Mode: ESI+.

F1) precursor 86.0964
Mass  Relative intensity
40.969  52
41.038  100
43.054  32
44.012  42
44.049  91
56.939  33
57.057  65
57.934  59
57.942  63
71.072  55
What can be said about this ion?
C5H12N+; most likely C5H11N as [M+H]+. No structure assigned. A better scan would help confirm this. (p = 0.89).
Peak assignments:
- m/z 44.049 C2H6N+
- m/z 43.054 C3H7+
- m/z 41.038 C3H5+

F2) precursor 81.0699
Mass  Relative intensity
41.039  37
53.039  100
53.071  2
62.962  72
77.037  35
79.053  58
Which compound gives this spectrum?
Neutral losses: C2H4 to 53.039. Fragments with one fitting formula: 53.039 C4H5+, 41.039 C3H5+. Formula: undetermined. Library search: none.

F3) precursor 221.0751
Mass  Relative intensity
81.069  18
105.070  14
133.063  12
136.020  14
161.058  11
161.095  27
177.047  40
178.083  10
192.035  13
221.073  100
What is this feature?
Fragments with one fitting formula: 105.070 C8H9+, 81.069 C6H9+. Formula: undetermined. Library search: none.

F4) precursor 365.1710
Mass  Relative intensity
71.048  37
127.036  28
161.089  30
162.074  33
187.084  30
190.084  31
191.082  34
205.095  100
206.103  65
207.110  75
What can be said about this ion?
Formula: undetermined. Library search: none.

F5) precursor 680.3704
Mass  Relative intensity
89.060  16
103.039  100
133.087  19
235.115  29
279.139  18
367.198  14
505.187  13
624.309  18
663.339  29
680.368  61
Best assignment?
Neutral losses: C4H8 to 624.309. Fragments with one fitting formula: 103.039 C4H7O3+, 89.060 C4H9O2+. Formula: undetermined. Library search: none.

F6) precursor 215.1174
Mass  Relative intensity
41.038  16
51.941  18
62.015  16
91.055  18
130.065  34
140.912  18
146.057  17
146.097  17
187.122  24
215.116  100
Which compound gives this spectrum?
Best ion formula, uncertain: C13H15N2O+.

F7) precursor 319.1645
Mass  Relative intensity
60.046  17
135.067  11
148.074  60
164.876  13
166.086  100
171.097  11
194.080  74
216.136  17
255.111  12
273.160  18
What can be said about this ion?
C17H23N2O4+; most likely C17H22N2O4 as [M+H]+. No structure assigned. (p = 0.83).
Peak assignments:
- m/z 273.160 C16H21N2O2+
- m/z 166.086 C9H12NO2+
- m/z 148.074 C9H10NO+
- m/z 135.067 C8H9NO+•
Ranked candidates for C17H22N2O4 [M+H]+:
- CCc1c(Cc2[nH]c(C(=O)O)c(C)c2CC)[nH]c(C(=O)O)c1C: 0.23
- other: 0.77

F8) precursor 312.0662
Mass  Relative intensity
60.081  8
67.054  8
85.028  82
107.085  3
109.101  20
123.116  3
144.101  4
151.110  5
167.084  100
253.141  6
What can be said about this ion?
Best ion formula, uncertain: C15H15NNaO3S+. (p = 0.52).
Peak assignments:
- m/z 167.084 C13H11+
- m/z 85.028 C4H5O2+
- m/z 67.054 C5H7+
- m/z 60.081 C3H10N+
Ranked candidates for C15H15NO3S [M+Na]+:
- Adrafinil, O=C(CS(=O)C(c1ccccc1)c1ccccc1)NO: 0.44
- other: 0.56

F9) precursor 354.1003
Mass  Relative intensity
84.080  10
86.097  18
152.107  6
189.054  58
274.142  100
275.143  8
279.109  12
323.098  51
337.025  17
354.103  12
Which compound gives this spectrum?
C16H20NO6S+; most likely C16H19NO6S as [M+H]+. No structure assigned. (p = 0.84).
Peak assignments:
- m/z 354.103 C16H20NO6S+ precursor
- m/z 279.109 C14H17NO5+•
- m/z 274.142 C16H20NO3+
- m/z 189.054 C11H9O3+
- m/z 152.107 C9H14NO+
- m/z 86.097 C5H12N+
- m/z 84.080 C5H10N+

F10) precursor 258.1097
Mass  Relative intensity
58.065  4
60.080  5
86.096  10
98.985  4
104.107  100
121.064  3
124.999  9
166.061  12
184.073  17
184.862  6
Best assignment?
Tentative formulas, best first: C8H21NO6P+ 0.82. If right, neutral C8H20NO6P, [M+H]+. If C8H21NO6P+: main product ions: 184.073 C5H15NO4P+, 124.999 C2H6O4P+, 104.107 C5H14NO+, 86.096 C5H12N+, 60.080 C3H10N+. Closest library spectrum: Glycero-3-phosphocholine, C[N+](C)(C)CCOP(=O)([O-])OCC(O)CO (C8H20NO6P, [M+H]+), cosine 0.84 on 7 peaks; too weak to name it.

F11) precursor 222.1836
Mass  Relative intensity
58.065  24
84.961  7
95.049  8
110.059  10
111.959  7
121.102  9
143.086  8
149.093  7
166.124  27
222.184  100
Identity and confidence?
Fragments with one fitting formula: 95.049 C6H7O+, 58.065 C3H8N+. Formula: undetermined. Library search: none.

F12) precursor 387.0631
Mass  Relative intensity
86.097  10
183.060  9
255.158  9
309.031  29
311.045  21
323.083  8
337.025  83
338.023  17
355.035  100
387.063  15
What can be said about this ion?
Fragments with one fitting formula: 86.097 C5H12N+. Formula: undetermined. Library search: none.

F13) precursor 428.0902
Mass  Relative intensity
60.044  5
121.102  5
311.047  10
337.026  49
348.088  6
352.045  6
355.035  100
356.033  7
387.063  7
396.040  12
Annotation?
Neutral losses: C3H9NO2 to 337.026. Fragments with one fitting formula: 60.044 C2H6NO+. Formula: undetermined. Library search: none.

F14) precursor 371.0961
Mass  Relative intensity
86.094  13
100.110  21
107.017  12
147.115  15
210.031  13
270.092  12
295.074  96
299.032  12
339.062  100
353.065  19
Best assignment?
Formula: undetermined. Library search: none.

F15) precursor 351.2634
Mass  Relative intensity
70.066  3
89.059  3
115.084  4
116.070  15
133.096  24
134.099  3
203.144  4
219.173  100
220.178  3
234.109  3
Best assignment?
Best ion formula, uncertain: C20H35N2O3+. (p = 0.82).
Peak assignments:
- m/z 219.173 C15H23O+
- m/z 133.096 C5H13N2O2+
- m/z 116.070 C5H10NO2+

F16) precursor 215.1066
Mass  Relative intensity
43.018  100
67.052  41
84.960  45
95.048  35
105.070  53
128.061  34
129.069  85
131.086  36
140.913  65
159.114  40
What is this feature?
Best ion formula, uncertain: C14H15O2+.

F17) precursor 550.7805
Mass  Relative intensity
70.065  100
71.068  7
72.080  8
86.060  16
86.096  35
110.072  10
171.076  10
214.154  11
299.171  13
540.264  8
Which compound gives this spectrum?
Fragments with one fitting formula: 171.076 C7H11N2O3+, 86.096 C5H12N+, 86.060 C4H8NO+, 70.065 C4H8N+. Formula: undetermined. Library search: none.

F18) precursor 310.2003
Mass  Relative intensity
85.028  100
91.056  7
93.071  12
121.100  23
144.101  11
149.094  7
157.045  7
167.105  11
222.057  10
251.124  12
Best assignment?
C17H28NO4+; most likely C17H27NO4 as [M+H]+. No structure assigned. A better scan would help confirm this. (p = 0.77).
Peak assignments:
- m/z 144.101 C7H14NO2+
- m/z 85.028 C4H5O2+

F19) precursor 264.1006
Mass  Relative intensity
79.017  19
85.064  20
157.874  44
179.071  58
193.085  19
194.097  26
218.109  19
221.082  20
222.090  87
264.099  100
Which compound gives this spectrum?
Neutral losses: C2H2O to 222.090. Fragments with one fitting formula: 85.064 C5H9O+, 79.017 C5H3O+. Formula: undetermined. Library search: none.

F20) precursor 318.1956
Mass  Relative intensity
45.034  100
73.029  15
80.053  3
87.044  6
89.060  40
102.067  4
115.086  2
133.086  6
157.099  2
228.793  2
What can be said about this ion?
Fragments with one fitting formula: 89.060 C4H9O2+, 87.044 C4H7O2+. Formula: undetermined. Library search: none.

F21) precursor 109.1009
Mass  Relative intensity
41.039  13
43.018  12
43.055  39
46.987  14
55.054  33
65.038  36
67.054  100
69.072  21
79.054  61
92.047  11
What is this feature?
Best ion formula, uncertain: C8H13+. This spectrum alone may not be enough to confirm it. (p = 0.84).
Peak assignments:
- m/z 79.054 C6H7+
- m/z 67.054 C5H7+
- m/z 65.038 C5H5+
- m/z 55.054 C4H7+
- m/z 43.055 C3H7+
- m/z 41.039 C3H5+

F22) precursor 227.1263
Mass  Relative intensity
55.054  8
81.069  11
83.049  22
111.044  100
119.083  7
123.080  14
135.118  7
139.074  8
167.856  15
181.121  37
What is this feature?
Neutral losses: CH2O2 to 181.121, C6H10O4 to 81.069. Fragments with one fitting formula: 123.080 C8H11O+, 111.044 C6H7O2+, 81.069 C6H9+, 55.054 C4H7+. Formula: undetermined. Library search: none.

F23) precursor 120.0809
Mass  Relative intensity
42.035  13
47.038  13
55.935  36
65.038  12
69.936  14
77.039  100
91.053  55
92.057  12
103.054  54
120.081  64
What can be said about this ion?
Best ion formula, uncertain: C8H10N+. This spectrum alone may not be enough to confirm it. (p = 0.65).
Peak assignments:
- m/z 120.081 C8H10N+ precursor
- m/z 103.054 C8H7+
- m/z 91.053 C7H7+
- m/z 77.039 C6H5+
- m/z 65.038 C5H5+

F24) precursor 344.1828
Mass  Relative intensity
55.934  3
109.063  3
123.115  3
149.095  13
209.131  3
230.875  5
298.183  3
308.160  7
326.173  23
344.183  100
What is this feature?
Best ion formula, uncertain: C18H27NNaO4+. (p = 0.82).
Peak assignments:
- m/z 344.183 C18H27NNaO4+ precursor
- m/z 326.173 C18H25NNaO3+
- m/z 149.095 C10H13O+

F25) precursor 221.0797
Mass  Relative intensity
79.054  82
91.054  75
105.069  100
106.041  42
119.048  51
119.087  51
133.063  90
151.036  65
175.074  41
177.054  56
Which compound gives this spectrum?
Best ion formula, uncertain: C12H13O4+.

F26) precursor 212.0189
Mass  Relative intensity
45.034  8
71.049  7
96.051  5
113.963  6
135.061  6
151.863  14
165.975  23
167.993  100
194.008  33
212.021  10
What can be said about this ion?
Neutral losses: H2O to 194.008. Formula: undetermined. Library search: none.

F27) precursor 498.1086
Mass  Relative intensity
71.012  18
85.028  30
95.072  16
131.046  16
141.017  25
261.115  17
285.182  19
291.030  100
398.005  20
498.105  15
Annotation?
Fragments with one fitting formula: 85.028 C4H5O2+, 71.012 C3H3O2+. Formula: undetermined. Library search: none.

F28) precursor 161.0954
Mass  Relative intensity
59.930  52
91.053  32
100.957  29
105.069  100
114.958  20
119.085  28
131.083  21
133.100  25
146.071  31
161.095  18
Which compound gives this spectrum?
Best ion formula, uncertain: C11H13O+.

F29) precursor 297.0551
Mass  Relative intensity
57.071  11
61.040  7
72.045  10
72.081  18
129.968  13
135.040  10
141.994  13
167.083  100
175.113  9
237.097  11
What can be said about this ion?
Best ion formula, uncertain: C15H14NaO3S+. Likely class: Benzene and substituted derivatives. (p = 0.69).
Peak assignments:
- m/z 57.071 C4H9+
Ranked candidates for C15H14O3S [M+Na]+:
- Modafinil acid, O=C(O)CS(=O)C(c1ccccc1)c1ccccc1: 0.47
- other: 0.53

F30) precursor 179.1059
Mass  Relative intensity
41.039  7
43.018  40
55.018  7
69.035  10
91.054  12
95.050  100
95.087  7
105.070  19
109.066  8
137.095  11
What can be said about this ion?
Best ion formula, uncertain: C11H15O2+. This ion alone may not settle the call. (p = 0.69).
Peak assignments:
- m/z 105.070 C8H9+
- m/z 95.050 C6H7O+
- m/z 91.054 C7H7+
- m/z 55.018 C3H3O+
- m/z 43.018 C2H3O+
- m/z 41.039 C3H5+

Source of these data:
Organism or sample type: Homo sapiens
Acquired on: 6545 Q-TOF LC/MS
Study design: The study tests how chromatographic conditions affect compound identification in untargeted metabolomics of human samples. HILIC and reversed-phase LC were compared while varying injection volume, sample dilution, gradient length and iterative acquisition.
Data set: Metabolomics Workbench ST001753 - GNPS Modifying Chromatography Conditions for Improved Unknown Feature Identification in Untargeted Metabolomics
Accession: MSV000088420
